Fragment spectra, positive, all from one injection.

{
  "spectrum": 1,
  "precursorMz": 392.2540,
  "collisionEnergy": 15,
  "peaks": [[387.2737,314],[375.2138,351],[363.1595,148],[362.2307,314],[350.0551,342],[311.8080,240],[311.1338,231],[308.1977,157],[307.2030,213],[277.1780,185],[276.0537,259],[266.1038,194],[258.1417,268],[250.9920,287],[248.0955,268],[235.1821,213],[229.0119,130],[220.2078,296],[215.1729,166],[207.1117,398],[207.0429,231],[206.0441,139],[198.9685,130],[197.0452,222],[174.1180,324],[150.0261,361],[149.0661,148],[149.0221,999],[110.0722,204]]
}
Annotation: Tentative composition C21H39KNO3+. This ion alone may not settle the call. Some main peaks are unassigned, so the spectrum may be mixed. RT = 8.2 min

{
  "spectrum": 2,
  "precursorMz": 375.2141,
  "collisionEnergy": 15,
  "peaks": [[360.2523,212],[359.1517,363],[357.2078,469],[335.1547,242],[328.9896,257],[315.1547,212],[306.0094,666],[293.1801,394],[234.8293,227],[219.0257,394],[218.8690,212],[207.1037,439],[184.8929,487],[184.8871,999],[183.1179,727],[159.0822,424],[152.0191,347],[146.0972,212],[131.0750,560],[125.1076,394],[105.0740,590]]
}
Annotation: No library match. No confident formula. By mass alone: 146.0972 C10H12N+, 125.1076 C7H13N2+. RT = 8.2 min

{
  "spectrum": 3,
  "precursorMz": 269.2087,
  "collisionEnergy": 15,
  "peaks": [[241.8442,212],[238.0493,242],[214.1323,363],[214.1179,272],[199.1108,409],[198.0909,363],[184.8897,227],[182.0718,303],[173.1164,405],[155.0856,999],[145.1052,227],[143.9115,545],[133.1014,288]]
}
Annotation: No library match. No confident formula. RT = 8.7 min

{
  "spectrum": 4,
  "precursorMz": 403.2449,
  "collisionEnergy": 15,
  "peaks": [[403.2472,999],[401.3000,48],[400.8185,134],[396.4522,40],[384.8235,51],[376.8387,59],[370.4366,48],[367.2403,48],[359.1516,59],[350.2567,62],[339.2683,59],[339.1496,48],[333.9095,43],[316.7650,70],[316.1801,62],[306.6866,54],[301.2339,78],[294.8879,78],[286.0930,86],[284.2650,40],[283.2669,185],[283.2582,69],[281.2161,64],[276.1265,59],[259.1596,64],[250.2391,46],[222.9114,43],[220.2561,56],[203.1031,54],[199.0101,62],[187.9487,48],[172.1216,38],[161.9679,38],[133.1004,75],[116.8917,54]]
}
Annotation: Tentative composition C24H35O5+. This spectrum alone may not be enough to confirm it. RT = 9.4 min

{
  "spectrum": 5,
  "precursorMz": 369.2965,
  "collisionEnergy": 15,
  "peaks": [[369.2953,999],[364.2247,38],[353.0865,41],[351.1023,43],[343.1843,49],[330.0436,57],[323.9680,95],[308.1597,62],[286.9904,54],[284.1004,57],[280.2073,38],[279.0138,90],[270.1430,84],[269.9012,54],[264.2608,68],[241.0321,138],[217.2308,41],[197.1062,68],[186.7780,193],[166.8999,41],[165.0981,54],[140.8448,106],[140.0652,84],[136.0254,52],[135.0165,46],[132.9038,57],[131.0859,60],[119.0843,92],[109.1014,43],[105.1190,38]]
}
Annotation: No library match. No confident formula. By mass alone: 131.0859 C10H11+, 109.1014 C8H13+. RT = 9.8 min

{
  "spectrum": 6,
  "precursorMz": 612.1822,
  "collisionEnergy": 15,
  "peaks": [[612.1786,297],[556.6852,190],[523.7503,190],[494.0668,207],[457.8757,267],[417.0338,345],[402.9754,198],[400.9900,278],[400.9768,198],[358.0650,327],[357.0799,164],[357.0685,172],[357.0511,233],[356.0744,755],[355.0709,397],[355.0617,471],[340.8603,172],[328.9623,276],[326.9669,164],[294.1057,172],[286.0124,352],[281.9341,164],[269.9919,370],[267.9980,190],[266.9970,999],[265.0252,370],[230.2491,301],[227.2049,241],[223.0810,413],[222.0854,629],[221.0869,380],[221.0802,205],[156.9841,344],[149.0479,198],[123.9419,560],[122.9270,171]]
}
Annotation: Likely siloxane background ion. This scan alone may not settle the call. Confidence 0.93. RT = 12.2 min

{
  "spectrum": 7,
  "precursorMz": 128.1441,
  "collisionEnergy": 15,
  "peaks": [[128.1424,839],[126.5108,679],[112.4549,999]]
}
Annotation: Ion formula C8H18N+; adduct and structure open. This scan alone may not settle the call. Some main peaks are unassigned, so the spectrum may be mixed. The spectrum may be mixed. RT = 13.3 min

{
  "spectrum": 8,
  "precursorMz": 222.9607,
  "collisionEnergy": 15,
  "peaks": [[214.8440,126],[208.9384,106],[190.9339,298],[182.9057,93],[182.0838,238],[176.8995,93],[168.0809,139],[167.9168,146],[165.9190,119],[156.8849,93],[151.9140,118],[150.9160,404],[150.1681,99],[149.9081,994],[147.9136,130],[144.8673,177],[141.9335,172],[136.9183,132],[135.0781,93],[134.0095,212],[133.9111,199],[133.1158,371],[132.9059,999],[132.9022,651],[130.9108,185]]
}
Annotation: Likely inorganic or metal-containing ion. This scan alone may not settle the call. Confidence 0.76. RT = 14.2 min

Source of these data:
Instrument: Waters SYNAPT G2-S
